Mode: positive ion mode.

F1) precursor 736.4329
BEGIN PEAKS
  69.0339[100] = C4H5O+
  70.0654[153]
  72.0811[56]
  73.0286[77] = C3H5O2+
  82.0394[59]
  83.0494[56] = C5H7O+
  86.0966[180]
  87.0442[370] = C4H7O2+
  89.0598[999] = C4H9O2+
  99.0441[223] = C5H7O2+
  110.0714[69]
  111.0443[161] = C6H7O2+
  125.0599[77] = C7H9O2+
  129.1025[102]
  133.0862[550] = C6H13O3+
  155.0702[149] = C8H11O3+
  175.0970[60] = C8H15O4+
  177.1125[171] = C8H17O4+
  303.7534[66]
  403.1552[72] = C25H23O5+
  445.3650[64]
  491.7743[55]
END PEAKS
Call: Ion C32H66NO17+, likely [M+NH4]+ of C32H62O17; structure open. tR 2.9 min.
Structure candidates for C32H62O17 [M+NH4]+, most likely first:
- OCCOCCOCCOCCOCCOCCOCCOC1COC2C(OCCOCCOCCOCCOCCOCCO)COC12 (in silico) 12%
- something else 88%

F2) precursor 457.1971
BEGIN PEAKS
  55.0548[60] = C4H7+
  70.0655[83] = C4H8N+
  72.0811[188] = C4H10N+
  84.0809[44] = C5H10N+
  86.0965[97] = C5H12N+
  89.0599[40]
  89.1074[39]
  98.0602[697] = C5H8NO+
  115.0868[999] = C5H11N2O+
  116.0903[48]
  120.0810[72] = C8H10N+
  157.0609[32]
  175.0396[49] = C10H7O3+
  177.0188[31]
  206.1179[59] = C12H16NO2+
  308.0672[52]
  323.0915[61] = C19H15O5+
  325.1073[71] = C19H17O5+
  351.0872[146]
  352.0897[41]
  369.0966[42] = C20H17O7+
  457.1980[53] = precursor
END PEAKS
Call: Tentative composition C24H29N2O7+. Another ion of the same compound would help confirm this. tR 2.9 min.

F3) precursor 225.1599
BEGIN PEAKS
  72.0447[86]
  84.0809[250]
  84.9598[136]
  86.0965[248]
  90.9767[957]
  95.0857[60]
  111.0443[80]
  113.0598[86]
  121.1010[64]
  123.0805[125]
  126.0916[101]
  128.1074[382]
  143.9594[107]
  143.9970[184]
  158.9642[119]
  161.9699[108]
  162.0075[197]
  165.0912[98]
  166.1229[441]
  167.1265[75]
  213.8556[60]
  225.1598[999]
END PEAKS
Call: Tentative composition C12H21N2O2+. tR 2.9 min.

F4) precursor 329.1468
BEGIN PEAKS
  70.0655[106] = C4H8N+
  84.0809[88] = C5H10N+
  86.0965[157] = C5H12N+
  91.8904[98]
  95.0856[101] = C7H11+
  102.1302[81]
  113.9252[106]
  132.0422[440] = C6H7NNaO+
  149.0968[78] = C10H13O+
  165.1719[82]
  184.0433[125]
  194.1580[76]
  204.0633[146] = C9H11NNaO3+
  205.0716[137] = C9H12NNaO3+•
  212.1072[99] = C14H14NO+
  272.9350[79]
  277.2916[80]
  329.1472[999] = precursor
END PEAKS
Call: Tentative composition C16H22N2NaO4+. This scan alone may not settle the call. tR 2.9 min.

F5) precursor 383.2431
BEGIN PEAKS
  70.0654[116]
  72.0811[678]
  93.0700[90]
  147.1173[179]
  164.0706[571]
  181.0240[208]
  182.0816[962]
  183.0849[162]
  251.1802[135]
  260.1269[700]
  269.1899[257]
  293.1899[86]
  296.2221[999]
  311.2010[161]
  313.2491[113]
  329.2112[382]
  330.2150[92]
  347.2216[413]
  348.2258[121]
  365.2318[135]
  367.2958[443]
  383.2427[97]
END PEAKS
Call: Losses from the precursor: H2O to 365.2318, 2 H2O to 347.2216, 3 H2O to 329.2112. Small ions: 147.1173 C11H15+, 93.0700 C7H9+, 72.0811 C4H10N+, 70.0654 C4H8N+. No formula scored well. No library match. tR 2.9 min.

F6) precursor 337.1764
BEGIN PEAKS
  124.0760[86] = C7H10NO+
  136.0761[88] = C8H10NO+
  164.0707[999] = C9H10NO2+
  165.0741[100]
  182.0816[850] = C9H12NO3+
  183.0849[90]
END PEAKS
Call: Ion C17H25N2O5+, likely [M+H]+ of C17H24N2O5; structure open. This scan alone may not settle the call. tR 2.9 min.

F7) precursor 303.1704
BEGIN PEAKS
  86.0966[54] = C5H12N+
  91.8924[20]
  98.0601[29]
  104.0529[30]
  120.0810[29]
  124.0760[261] = C7H10NO+
  125.0793[21]
  132.1022[31]
  138.0918[34]
  146.0638[27]
  164.0707[62] = C9H10NO2+
  180.1022[999] = C10H14NO2+
  181.1054[107]
  182.0813[23]
  191.1069[20]
  209.1175[23]
  243.1127[26]
  257.1286[27]
  258.1126[83] = C15H16NO3+
  285.1232[68]
  303.1704[34] = precursor
END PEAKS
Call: Tentative composition C17H23N2O3+. tR 3.0 min.

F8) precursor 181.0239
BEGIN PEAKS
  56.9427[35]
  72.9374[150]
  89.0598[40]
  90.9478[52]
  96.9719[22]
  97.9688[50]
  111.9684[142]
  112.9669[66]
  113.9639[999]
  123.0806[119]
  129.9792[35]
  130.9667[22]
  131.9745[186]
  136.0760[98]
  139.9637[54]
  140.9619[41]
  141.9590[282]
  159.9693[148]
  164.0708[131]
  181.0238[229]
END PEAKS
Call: Reads as inorganic or metal-containing ion. tR 3.0 min.

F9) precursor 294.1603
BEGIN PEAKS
  86.0966[216] = C5H12N+
  90.9766[68]
  120.0810[54] = C8H10N+
  124.0760[56] = C7H10NO+
  136.0761[28] = C8H10NO+
  170.0966[396] = C12H12N+
  171.1000[60]
  180.1022[105]
  181.0237[34]
  181.1053[38]
  184.1124[261] = C13H14N+
  185.1159[58]
  188.9411[24]
  211.1122[29] = C15H15O+
  212.1073[206] = C14H14NO+
  232.1333[24]
  248.1395[48]
  257.1170[79]
  260.1287[40]
  275.1275[54]
  276.1334[31]
  294.1600[999] = precursor
END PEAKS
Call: [M+H]+ of C18H19N3O; best candidate, uncertain: ondansetron, Cc1nccn1CC1CCc2c(c3ccccc3n2C)C1=O. Class: Indoles and derivatives. tR 3.0 min.
Structure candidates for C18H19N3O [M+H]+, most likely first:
- ondansetron, Cc1nccn1CC1CCc2c(c3ccccc3n2C)C1=O 56%
- something else 44%

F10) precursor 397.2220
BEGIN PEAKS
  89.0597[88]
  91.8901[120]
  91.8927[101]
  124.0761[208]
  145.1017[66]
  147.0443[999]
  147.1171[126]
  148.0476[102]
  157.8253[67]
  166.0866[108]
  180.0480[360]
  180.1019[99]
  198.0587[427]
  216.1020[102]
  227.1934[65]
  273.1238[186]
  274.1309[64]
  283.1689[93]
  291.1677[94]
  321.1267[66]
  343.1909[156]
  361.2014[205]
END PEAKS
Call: Losses from the precursor: 2 H2O to 361.2014, 3 H2O to 343.1909. Small ions: 166.0866 C9H12NO2+, 147.1171 C11H15+, 145.1017 C11H13+, 124.0761 C7H10NO+, 89.0597 C4H9O2+. No formula scored well. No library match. tR 3.0 min.

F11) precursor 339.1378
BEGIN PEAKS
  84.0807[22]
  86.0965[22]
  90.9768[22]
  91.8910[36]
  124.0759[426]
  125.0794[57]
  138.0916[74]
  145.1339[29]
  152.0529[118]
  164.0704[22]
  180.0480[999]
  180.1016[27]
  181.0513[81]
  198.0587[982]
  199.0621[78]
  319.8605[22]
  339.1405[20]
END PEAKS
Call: Candidate ion formulas, none certain: C16H23N2O4S+ (score 0.57, explains 73%). The first would be C16H22N2O4S as [M+H]+. Under C16H23N2O4S+: fragment formulas: 198.0587 C9H12NO2S+, 180.0480 C9H10NOS+, 152.0529 C8H10NS+, 138.0916 C8H12NO+, 124.0759 C7H10NO+. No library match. tR 3.0 min.

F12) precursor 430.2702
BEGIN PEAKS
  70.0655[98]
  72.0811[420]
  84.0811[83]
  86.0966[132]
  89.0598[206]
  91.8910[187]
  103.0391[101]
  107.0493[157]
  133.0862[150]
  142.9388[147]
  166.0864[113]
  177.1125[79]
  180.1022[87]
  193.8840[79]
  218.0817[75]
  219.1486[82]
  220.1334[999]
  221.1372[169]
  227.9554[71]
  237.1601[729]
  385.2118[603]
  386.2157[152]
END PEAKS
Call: Losses from the precursor: C2H7N to 385.2118. Small ions: 133.0862 C6H13O3+, 107.0493 C7H7O+, 103.0391 C4H7O3+, 89.0598 C4H9O2+, 86.0966 C5H12N+, 84.0811 C5H10N+, 72.0811 C4H10N+, 70.0655 C4H8N+. No formula scored well. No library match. tR 3.0 min.

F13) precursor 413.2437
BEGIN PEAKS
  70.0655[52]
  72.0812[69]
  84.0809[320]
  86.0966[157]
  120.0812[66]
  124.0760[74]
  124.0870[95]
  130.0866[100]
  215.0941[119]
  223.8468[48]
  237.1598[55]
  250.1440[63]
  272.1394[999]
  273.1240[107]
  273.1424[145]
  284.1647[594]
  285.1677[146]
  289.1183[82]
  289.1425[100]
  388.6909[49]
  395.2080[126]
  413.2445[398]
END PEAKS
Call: Small ions: 130.0866 C6H12NO2+, 124.0870 C6H10N3+, 124.0760 C7H10NO+, 120.0812 C8H10N+, 86.0966 C5H12N+, 84.0809 C5H10N+, 72.0812 C4H10N+, 70.0655 C4H8N+. No formula scored well. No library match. tR 3.1 min.

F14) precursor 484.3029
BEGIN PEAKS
  84.0445[499] = C4H6NO+
  86.0966[423] = C5H12N+
  101.0711[764] = C4H9N2O+
  110.0715[289] = C5H8N3+
  132.1022[123] = C6H14NO2+
  156.0768[218] = C6H10N3O2+
  197.1287[504] = C10H17N2O2+
  206.1179[999] = C12H16NO2+
  225.1229[183] = C11H17N2O3+
  242.1502[282] = C11H20N3O3+
  243.1346[163] = C11H19N2O4+
  251.1788[140]
  253.1951[129] = C19H25+
  269.1904[181]
  271.2061[162] = C19H27O+
  277.1919[140] = C16H25N2O2+
  318.2179[627] = C18H28N3O2+
  319.2211[177]
  336.2292[214] = C18H30N3O3+
  353.1823[243]
  395.2944[112]
  484.3038[317] = precursor
END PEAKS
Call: Ion C24H42N3O7+, likely [M+H]+ of C24H41N3O7; structure open. Class: Carboxylic acids and derivatives. This scan alone may not settle the call. tR 3.1 min.

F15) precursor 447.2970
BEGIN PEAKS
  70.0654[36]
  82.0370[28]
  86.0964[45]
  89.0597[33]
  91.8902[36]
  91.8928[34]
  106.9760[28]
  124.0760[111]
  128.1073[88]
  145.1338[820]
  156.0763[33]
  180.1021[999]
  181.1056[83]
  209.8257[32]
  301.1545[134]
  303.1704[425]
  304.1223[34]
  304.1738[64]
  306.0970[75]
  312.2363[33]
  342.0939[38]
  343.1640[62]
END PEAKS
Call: Small ions: 145.1338 C7H17N2O+, 128.1073 C7H14NO+, 124.0760 C7H10NO+. Candidate ion formulas, none certain: C24H39N4O4+ (score 0.42, explains 68%). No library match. tR 3.1 min.

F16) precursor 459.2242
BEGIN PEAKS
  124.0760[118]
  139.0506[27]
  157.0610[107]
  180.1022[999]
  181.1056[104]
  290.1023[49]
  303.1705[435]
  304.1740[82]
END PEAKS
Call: Candidate ion formulas, none certain: C23H31N4O6+ (score 0.68, explains 100%). The first would be C23H30N4O6 as [M+H]+. Under C23H31N4O6+: fragment formulas: 303.1705 C17H23N2O3+, 290.1023 C15H16NO5+, 180.1022 C10H14NO2+, 157.0610 C6H9N2O3+, 124.0760 C7H10NO+. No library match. tR 3.1 min.

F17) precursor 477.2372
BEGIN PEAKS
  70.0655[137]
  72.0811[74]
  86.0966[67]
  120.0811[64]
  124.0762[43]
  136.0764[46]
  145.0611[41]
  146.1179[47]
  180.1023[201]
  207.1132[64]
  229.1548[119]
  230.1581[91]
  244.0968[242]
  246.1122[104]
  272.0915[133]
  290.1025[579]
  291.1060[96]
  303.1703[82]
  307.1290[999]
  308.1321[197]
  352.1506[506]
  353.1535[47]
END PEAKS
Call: Small ions: 120.0811 C8H10N+, 86.0966 C5H12N+, 72.0811 C4H10N+, 70.0655 C4H8N+. No formula scored well. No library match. tR 3.1 min.

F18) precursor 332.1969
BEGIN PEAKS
  72.0811[135] = C4H10N+
  86.0965[244] = C5H12N+
  114.0914[241] = C6H12NO+
  120.0811[158] = C8H10N+
  130.0655[999] = C9H8N+
  132.1023[136] = C6H14NO2+
  133.0652[171] = C9H9O+
  149.0713[331] = C8H9N2O+
  150.0744[192]
  156.0809[210] = C11H10N+
  168.1024[125] = C9H14NO2+
  169.0863[163] = C9H13O3+
  174.0916[641] = C11H12NO+
  180.1019[156] = C10H14NO2+
  182.0639[276]
  183.0674[207] = C12H9NO+•
  184.0596[320]
  191.1183[588] = C11H15N2O+
  192.1021[148] = C11H14NO2+
  208.0970[195] = C11H14NO3+
  210.1126[148] = C11H16NO3+
  227.1180[195] = C14H15N2O+
END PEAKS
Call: Ion C18H26N3O3+, likely [M+H]+ of C18H25N3O3; structure open. Class: Carboxylic acids and derivatives. This scan alone may not settle the call. tR 3.1 min.
Structure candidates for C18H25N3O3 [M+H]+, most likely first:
- CC(=O)NC(C(=O)NC(CO)Cc1c[nH]c2ccccc12)C(C)C (in silico) 15%
- something else 85%

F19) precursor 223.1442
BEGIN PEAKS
  80.0497[30]
  84.0809[25]
  86.0965[78] = C5H12N+
  91.8907[23]
  113.9639[82]
  128.1073[41] = C7H14NO+
  136.1125[515] = C9H14N+
  137.1158[43]
  141.9589[101]
  153.1388[406] = C9H17N2+
  154.1422[40]
  155.9748[55]
  156.9828[22]
  159.9694[49]
  163.1230[21]
  164.1073[25]
  178.1232[21]
  181.1337[38]
  195.1497[999] = C11H19N2O+
  196.1532[128]
  200.9728[42]
  223.1442[39] = precursor
END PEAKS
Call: Tentative composition C12H19N2O2+. tR 3.1 min.

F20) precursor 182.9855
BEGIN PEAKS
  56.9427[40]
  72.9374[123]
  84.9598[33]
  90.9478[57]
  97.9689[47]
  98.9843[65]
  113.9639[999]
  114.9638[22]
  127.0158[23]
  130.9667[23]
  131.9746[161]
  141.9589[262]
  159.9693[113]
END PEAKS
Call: Reads as inorganic or metal-containing ion. tR 3.1 min.

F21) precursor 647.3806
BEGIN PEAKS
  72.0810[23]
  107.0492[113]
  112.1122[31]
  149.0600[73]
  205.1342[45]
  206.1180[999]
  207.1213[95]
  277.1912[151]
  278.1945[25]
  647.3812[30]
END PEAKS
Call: Small ions: 107.0492 C7H7O+. Candidate ion formulas, none certain: C37H51N4O6+ (score 0.16, explains 100%). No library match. tR 3.1 min.

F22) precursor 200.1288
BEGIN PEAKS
  55.9349[74]
  71.0495[152] = C4H7O+
  74.0968[81] = C4H12N+
  81.0701[56] = C6H9+
  85.0650[73] = C5H9O+
  86.0965[999] = C5H12N+
  88.9685[113]
  95.0856[74] = C7H11+
  106.9921[56]
  112.1122[77] = C7H14N+
  115.9796[112]
  128.9510[369]
  131.9746[262]
  132.1022[569] = C6H14NO2+
  135.9457[145]
  146.9618[97]
  154.1228[320] = C9H16NO+
  158.9617[134]
  159.9695[146]
  172.0757[60]
  177.9800[67]
  200.1289[152] = precursor
END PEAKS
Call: Ion C10H18NO3+, likely [M+H]+ of C10H17NO3; structure open. Class: Carboxylic acids and derivatives. tR 3.2 min.

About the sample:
Source: Homo sapiens
Instrument: Q Exactive
Study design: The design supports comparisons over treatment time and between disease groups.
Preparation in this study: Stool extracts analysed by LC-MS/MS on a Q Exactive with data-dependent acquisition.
Time: week 6
Material: feces
Clinical group: Crohn's disease
Dataset: Untargeted Metabolomics Samples UCSD
